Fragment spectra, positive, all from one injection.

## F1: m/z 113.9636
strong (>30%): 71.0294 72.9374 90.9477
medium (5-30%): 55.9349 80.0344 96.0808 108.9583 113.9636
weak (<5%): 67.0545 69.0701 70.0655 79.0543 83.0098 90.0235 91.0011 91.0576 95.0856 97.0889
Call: Reads as iron adduct ion (FeC2H4NO+). Confidence 0.97. RT = 126 s

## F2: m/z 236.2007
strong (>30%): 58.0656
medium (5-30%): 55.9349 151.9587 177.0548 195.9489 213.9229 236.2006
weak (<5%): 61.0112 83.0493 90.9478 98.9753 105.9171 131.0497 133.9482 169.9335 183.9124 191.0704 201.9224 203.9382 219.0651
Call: Ion formula probably C15H26NO+. Confidence 0.66. RT = 128 s.
Fragment ions: 236.2006 = C15H26NO+ (precursor); 83.0493 = C5H7O+

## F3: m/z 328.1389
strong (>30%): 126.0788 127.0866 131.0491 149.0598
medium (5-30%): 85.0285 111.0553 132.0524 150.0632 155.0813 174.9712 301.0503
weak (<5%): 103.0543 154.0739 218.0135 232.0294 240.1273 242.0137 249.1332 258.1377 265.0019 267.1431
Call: [M+NH4]+ of C15H18O7; a weak lead is 1-O-trans-cinnamoyl-beta-D-glucopyranose, O=C(C=Cc1ccccc1)OC1OC(CO)C(O)C(O)C1O or something close to it. This ion alone may not settle the call. Confidence 0.50. RT = 128 s.
Fragment ions: 149.0598 = C9H9O2+; 131.0491 = C9H7O+; 85.0285 = C4H5O2+

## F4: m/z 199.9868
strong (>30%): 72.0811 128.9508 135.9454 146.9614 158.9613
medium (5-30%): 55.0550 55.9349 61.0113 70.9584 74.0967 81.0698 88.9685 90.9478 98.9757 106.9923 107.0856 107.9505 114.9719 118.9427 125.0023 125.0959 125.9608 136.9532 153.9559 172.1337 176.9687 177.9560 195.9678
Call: Reads as inorganic or metal-containing ion. Confidence 0.80. RT = 129 s

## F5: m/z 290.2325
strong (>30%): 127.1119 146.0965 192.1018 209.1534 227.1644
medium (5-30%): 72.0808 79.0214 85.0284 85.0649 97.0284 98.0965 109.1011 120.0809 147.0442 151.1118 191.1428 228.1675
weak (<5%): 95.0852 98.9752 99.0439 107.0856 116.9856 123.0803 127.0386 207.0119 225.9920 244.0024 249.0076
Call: Ion formula probably C15H32NO4+. This scan alone may not settle the call. Confidence 0.82. RT = 132 s.
Fragment ions: 227.1644 = C13H23O3+ loss of C2H9NO; 209.1534 = C13H21O2+ loss of C2H11NO2; 191.1428 = C13H19O+ loss of C2H13NO3; 151.1118 = C10H15O+; 127.1119 = C8H15O+; 127.0386 = C6H7O3+; 109.1011 = C8H13+; 99.0439 = C5H7O2+; 97.0284 = C5H5O2+; 85.0649 = C5H9O+; 85.0284 = C4H5O2+

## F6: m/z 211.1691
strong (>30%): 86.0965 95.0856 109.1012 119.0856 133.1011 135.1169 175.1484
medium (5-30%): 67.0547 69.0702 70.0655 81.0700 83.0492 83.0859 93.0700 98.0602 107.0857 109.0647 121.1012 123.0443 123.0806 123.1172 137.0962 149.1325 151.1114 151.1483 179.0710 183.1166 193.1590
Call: Neutral losses: H2O to 193.1590, 2 H2O to 175.1484, C2H4O2 to 151.1483. Fragments with one fitting formula: 151.1483 C11H19+, 149.1325 C11H17+, 137.0962 C9H13O+, 135.1169 C10H15+, 123.1172 C9H15+, 123.0806 C8H11O+, 121.1012 C9H13+, 109.1012 C8H13+, 107.0857 C8H11+, 95.0856 C7H11+, 93.0700 C7H9+, 83.0859 C6H11+, 83.0492 C5H7O+, 81.0700 C6H9+, 69.0702 C5H9+, 67.0547 C5H7+. No formula scored well. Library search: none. RT = 143 s

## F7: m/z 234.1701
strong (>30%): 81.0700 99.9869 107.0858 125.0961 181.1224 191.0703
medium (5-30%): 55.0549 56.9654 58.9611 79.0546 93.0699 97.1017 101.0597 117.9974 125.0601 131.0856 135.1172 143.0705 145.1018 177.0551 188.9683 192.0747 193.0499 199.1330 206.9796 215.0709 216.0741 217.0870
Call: [M+NH4]+ of C11H20O4; a weak lead is CCC(O)CC1CCC(C(C)C(=O)O)O1 or something close to it. Confidence 0.53. RT = 143 s.
Structure candidates for C11H20O4 [M+NH4]+, most likely first: CCC(O)CC1CCC(C(C)C(=O)O)O1 0.38; 4-hydroxy-6-[(2R)-2-hydroxybutyl]-3,5-dimethyloxan-2-one, CCC(O)CC1OC(=O)C(C)C(O)C1C 0.12; 4-hydroxy-7-[(2R)-2-hydroxybutyl]-3-methyloxepan-2-one, CCC(O)CC1CCC(O)C(C)C(=O)O1 0.04; other 0.46
Fragment ions: 199.1330 = C11H19O3+ loss of H2O + NH3; 181.1224 = C11H17O2+ loss of 2 H2O + NH3; 145.1018 = C11H13+ loss of H11NO4; 135.1172 = C10H15+ loss of CH9NO4; 131.0856 = C10H11+; 125.0961 = C8H13O+; 125.0601 = C7H9O2+; 107.0858 = C8H11+; 101.0597 = C5H9O2+; 97.1017 = C7H13+; 93.0699 = C7H9+; 81.0700 = C6H9+; 79.0546 = C6H7+; 55.0549 = C4H7+

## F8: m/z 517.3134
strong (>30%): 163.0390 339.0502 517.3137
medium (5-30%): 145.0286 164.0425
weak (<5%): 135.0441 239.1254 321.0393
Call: Tentatively CC(CC(O)C(C)(O)C1CCC2(O)C3=C(CCC12C)C1(C)CC(O)C(O)CC1C(=O)C3)C(C)(C)O (C28H46O7, [M+Na]+). This ion alone may not settle the call. Confidence 0.52. RT = 148 s.
Fragment ions: 517.3137 = C28H46NaO7+ (precursor); 239.1254 = C11H20NaO4+; 163.0390 = C9H7O3+; 145.0286 = C9H5O2+

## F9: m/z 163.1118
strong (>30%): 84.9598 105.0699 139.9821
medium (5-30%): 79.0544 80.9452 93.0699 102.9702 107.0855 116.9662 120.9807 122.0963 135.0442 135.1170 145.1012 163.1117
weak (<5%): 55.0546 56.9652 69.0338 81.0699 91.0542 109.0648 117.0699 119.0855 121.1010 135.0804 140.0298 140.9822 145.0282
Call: Ion formula probably C11H15O+. Some main peaks are unassigned, so the spectrum may be mixed. RT = 149 s

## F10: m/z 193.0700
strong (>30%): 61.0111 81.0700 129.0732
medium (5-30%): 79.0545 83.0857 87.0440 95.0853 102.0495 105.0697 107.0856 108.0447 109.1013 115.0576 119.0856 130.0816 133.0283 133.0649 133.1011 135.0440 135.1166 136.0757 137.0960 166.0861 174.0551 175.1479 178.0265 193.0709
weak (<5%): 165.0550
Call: Fragments with one fitting formula: 133.1011 C10H13+, 119.0856 C9H11+, 107.0856 C8H11+, 105.0697 C8H9+, 87.0440 C4H7O2+, 81.0700 C6H9+, 79.0545 C6H7+. No formula scored well. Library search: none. RT = 151 s

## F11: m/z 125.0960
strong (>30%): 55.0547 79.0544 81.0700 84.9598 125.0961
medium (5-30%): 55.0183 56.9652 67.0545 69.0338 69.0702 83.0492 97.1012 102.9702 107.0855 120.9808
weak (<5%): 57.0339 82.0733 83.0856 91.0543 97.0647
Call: C8H13O+; most likely C8H12O as [M+H]+. No structure assigned. Confidence 0.74. RT = 151 s.
Fragment ions: 125.0961 = C8H13O+ (precursor); 107.0855 = C8H11+ loss of H2O; 97.1012 = C7H13+ loss of CO; 83.0492 = C5H7O+ loss of C3H6; 81.0700 = C6H9+ loss of C2H4O; 79.0544 = C6H7+ loss of C2H6O; 69.0702 = C5H9+ loss of C3H4O; 69.0338 = C4H5O+ loss of C4H8; 67.0545 = C5H7+ loss of C3H6O; 57.0339 = C3H5O+ loss of C5H8; 55.0547 = C4H7+ loss of C4H6O; 55.0183 = C3H3O+ loss of C5H10

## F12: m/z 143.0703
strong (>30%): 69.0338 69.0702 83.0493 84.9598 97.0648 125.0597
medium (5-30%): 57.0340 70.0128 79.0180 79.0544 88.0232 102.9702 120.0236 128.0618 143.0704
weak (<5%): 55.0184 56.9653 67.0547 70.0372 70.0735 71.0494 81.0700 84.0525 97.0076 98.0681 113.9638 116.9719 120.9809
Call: C7H11O3+; most likely C7H10O3 as [M+H]+. No structure assigned. Confidence 0.71. RT = 152 s.
Fragment ions: 143.0704 = C7H11O3+ (precursor); 125.0597 = C7H9O2+ loss of H2O; 97.0648 = C6H9O+ loss of CH2O2; 83.0493 = C5H7O+ loss of C2H4O2; 79.0544 = C6H7+ loss of CH2O2 + H2O; 79.0180 = C5H3O+ loss of C2H8O2; 69.0702 = C5H9+ loss of C2H2O3; 69.0338 = C4H5O+ loss of C3H6O2; 57.0340 = C3H5O+ loss of C4H6O2

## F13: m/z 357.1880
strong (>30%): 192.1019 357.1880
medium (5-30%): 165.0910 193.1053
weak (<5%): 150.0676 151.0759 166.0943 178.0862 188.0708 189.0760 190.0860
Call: No formula scored well. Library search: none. RT = 155 s

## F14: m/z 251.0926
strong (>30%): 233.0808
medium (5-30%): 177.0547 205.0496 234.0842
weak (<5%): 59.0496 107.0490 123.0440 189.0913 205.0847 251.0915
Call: Likely Citrinin, CC1=C2C(=COC(C)C2C)C(=O)C(C(=O)O)=C1O (C13H14O5, [M+H]+). Confidence 0.80. RT = 156 s.
Structure candidates for C13H14O5 [M+H]+, most likely first: Citrinin, CC1=C2C(=COC(C)C2C)C(=O)C(C(=O)O)=C1O 0.80; other 0.20
Fragment ions: 251.0915 = C13H15O5+ (precursor); 233.0808 = C13H13O4+ loss of H2O; 205.0496 = C11H9O4+ loss of C2H6O; 177.0547 = C10H9O3+ loss of C3H6O2

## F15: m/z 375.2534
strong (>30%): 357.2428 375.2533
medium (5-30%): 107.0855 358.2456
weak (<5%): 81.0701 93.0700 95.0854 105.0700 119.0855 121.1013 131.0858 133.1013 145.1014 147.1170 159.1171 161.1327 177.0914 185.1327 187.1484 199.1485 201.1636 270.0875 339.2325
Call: Likely Digitoxigenin, CC12CCC(O)CC1CCC1C2CCC2(C)C(C3=CC(=O)OC3)CCC12O (C23H34O4, [M+H]+). Likely class: Steroids and steroid derivatives. Confidence 0.78. RT = 158 s.
Structure candidates for C23H34O4 [M+H]+, most likely first: Digitoxigenin, CC12CCC(O)CC1CCC1C2CCC2(C)C(C3=CC(=O)OC3)CCC12O 0.78; CC12CCC(O)CC1CCC1C2CCC2(C)C1CCC2(O)C1=CC(=O)OC1 0.06; other 0.16
Fragment ions: 375.2533 = C23H35O4+ (precursor); 357.2428 = C23H33O3+ loss of H2O; 145.1014 = C11H13+; 107.0855 = C8H11+

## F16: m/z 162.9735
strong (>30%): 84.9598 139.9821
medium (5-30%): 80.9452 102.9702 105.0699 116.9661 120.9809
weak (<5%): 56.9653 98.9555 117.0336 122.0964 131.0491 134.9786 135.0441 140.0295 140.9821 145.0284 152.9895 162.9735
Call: Reads as calcium adduct ion (CaC3H7O3S+). Confidence 0.65. RT = 159 s

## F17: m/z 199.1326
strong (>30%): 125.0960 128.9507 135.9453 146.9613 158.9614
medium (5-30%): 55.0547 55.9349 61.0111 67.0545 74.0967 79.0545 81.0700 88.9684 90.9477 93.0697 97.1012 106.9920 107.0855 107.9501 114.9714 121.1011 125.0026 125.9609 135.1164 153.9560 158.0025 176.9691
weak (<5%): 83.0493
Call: Ion formula probably C11H19O3+. Some main peaks are unassigned, so the spectrum may be mixed. RT = 159 s

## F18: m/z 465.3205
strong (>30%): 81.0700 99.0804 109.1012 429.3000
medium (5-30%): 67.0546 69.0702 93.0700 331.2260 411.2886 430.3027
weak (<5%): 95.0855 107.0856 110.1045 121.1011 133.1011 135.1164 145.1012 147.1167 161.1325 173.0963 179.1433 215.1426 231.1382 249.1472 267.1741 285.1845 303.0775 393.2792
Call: [M+H]+ of C27H44O6; a weak lead is Ecdysone, CC(C(O)CCC(C)(C)O)C1CCC2(O)C3=CC(=O)C4CC(O)C(O)CC4(C)C3CCC12C or something close to it. Confidence 0.58. RT = 161 s.
Structure candidates for C27H44O6 [M+H]+, most likely first: Ecdysone, CC(C(O)CCC(C)(C)O)C1CCC2(O)C3=CC(=O)C4CC(O)C(O)CC4(C)C3CCC12C 0.30; CC(C)(O)CCC(O)C(C)(O)C1CCC2C3=CC(=O)C4CC(O)C(O)CC4(C)C3CCC21C 0.19; 2-Deoxy-20-hydroxyecdysone, CC(C)(O)CCC(O)C(C)(O)C1CCC2(O)C3=CC(=O)C4CC(O)CCC4(C)C3CCC12C 0.05; Ponasterone A, CC(C)CCC(O)C(C)(O)C1CCC2(O)C3=CC(=O)C4CC(O)C(O)CC4(C)C3CCC12C 0.04; other 0.42
Fragment ions: 429.3000 = C27H41O4+ loss of 2 H2O; 411.2886 = C27H39O3+ loss of 3 H2O; 331.2260 = C21H31O3+; 179.1433 = C12H19O+; 109.1012 = C8H13+; 99.0804 = C6H11O+; 95.0855 = C7H11+; 93.0700 = C7H9+; 81.0700 = C6H9+; 69.0702 = C5H9+; 67.0546 = C5H7+

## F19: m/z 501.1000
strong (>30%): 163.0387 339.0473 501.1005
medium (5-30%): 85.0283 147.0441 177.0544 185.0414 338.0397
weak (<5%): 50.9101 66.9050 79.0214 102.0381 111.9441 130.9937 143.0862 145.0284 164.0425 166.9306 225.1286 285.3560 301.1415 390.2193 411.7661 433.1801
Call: Ion formula probably C22H22NaO12+. This ion alone may not settle the call. Confidence 0.59. RT = 163 s.
Fragment ions: 501.1005 = C22H22NaO12+ (precursor); 339.0473 = C16H12NaO7+; 338.0397 = C16H11NaO7+•; 225.1286 = C16H17O+; 185.0414 = C6H10NaO5+; 177.0544 = C10H9O3+; 163.0387 = C9H7O3+; 147.0441 = C9H7O2+; 145.0284 = C9H5O2+; 143.0862 = C11H11+; 85.0283 = C4H5O2+

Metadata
Acquired on: Q-Exactive plus
Preparation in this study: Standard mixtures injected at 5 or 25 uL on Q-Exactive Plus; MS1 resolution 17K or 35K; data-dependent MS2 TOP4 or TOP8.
Sample: material: NIH standard mixture; method: MS1 resolution 17K, TOP8; dose: concentration level 1; run type: standard
Project: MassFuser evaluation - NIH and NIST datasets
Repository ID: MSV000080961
